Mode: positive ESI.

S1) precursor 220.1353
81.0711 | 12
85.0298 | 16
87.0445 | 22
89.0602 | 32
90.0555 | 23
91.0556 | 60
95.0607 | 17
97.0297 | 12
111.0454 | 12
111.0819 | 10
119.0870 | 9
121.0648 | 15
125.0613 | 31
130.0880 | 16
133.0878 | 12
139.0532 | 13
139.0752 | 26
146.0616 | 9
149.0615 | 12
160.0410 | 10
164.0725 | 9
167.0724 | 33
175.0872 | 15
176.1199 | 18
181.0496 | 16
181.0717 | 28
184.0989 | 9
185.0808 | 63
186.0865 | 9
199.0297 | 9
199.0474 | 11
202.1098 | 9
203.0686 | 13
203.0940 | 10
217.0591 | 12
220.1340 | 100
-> Neutral losses: C4H8 to 164.0725. Fragments with one fitting formula: 90.0555 C3H8NO2+, 89.0602 C4H9O2+, 87.0445 C4H7O2+. It comes off at 0.7 min.

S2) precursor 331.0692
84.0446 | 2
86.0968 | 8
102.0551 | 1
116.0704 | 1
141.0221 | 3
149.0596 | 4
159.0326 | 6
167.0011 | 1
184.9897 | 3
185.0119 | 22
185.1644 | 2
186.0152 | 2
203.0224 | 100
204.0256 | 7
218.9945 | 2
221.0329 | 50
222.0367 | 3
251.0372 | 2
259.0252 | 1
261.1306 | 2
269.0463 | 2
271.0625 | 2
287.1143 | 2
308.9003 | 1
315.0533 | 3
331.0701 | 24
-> Neutral losses: C6H10O4 to 185.0119. Fragments with one fitting formula: 86.0968 C5H12N+. Tentative formulas, best first: C12H16N2O7P+ 0.15. It comes off at 0.8 min.

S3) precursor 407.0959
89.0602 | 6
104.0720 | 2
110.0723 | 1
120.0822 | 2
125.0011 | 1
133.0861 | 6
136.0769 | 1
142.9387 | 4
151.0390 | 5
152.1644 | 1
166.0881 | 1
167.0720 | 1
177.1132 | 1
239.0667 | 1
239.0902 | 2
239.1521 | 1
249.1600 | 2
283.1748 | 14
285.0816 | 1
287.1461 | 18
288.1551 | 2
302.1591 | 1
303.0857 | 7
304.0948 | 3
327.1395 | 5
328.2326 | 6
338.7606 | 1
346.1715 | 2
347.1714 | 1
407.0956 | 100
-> Neutral losses: SO3 to 327.1395. Fragments with one fitting formula: 89.0602 C4H9O2+. It comes off at 1.2 min.

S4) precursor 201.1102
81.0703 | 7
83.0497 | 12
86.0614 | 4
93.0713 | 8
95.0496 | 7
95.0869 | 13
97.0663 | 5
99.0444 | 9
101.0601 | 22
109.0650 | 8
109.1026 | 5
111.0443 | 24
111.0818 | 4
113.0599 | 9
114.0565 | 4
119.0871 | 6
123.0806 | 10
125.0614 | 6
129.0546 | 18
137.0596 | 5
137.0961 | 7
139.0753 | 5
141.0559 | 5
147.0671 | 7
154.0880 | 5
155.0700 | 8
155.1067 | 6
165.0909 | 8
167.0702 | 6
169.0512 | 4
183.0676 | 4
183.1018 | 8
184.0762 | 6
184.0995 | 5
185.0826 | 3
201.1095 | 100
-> Best ion formula, uncertain: C6H13N6O2+. This ion alone may not settle the call. It comes off at 1.2 min.

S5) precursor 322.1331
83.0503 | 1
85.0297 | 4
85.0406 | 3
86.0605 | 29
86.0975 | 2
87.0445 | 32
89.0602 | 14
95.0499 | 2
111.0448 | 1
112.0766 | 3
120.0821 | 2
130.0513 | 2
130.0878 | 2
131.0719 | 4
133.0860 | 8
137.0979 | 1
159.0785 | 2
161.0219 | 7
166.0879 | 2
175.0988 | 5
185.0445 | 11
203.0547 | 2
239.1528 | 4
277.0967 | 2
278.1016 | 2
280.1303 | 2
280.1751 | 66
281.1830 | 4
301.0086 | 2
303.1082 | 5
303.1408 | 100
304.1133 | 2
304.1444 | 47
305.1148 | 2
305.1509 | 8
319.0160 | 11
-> Fragments with one fitting formula: 89.0602 C4H9O2+, 87.0445 C4H7O2+, 86.0605 C4H8NO+. It comes off at 1.5 min.

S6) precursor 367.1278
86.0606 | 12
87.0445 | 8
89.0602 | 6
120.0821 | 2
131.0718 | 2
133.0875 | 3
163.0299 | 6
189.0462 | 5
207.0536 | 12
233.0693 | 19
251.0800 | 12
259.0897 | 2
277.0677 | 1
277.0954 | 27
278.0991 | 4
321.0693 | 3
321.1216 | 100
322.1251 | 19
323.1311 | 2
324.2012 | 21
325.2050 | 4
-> Fragments with one fitting formula: 89.0602 C4H9O2+, 87.0445 C4H7O2+, 86.0606 C4H8NO+. It comes off at 1.6 min.

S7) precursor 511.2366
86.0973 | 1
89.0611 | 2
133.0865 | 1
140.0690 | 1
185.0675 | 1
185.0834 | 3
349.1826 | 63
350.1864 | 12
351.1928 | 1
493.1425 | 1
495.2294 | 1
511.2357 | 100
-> Tentative formulas, best first: C27H35N4O4S+ 0.12. It comes off at 1.7 min.

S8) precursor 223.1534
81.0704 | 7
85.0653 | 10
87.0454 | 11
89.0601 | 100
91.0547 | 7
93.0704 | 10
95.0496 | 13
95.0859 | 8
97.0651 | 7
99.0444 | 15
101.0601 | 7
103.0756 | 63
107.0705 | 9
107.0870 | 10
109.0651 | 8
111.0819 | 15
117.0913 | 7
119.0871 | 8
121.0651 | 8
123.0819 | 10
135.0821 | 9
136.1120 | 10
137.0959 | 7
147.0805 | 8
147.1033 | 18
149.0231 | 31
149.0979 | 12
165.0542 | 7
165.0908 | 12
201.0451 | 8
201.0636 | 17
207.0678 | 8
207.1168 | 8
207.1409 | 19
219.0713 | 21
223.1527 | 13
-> Likely formula C10H22O5 ([M+H]+, ion C10H23O5+). A better scan would help confirm this. It comes off at 1.8 min.
Peak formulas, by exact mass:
  81.0704 = C6H9+
  85.0653 = C5H9O+
  89.0601 = C4H9O2+
  91.0547 = C7H7+
  93.0704 = C7H9+
  95.0496 = C6H7O+
  95.0859 = C7H11+
  97.0651 = C6H9O+
  99.0444 = C5H7O2+
  101.0601 = C5H9O2+
  103.0756 = C5H11O2+
  107.0705 = C4H11O3+
  109.0651 = C7H9O+
  117.0913 = C6H13O2+
  121.0651 = C8H9O+
  137.0959 = C9H13O+ (CH10O4 lost)
  223.1527 = C10H23O5+ precursor

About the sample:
Source given for the study: environmental samples
Acquired on: Q Exactive
Material: surface swab
Extract: 50% ethanol swab
Setting: roommates apartment
Data set: MS Human Habitat Group 4
Keywords: Room, floor, furniture, environment
Accession: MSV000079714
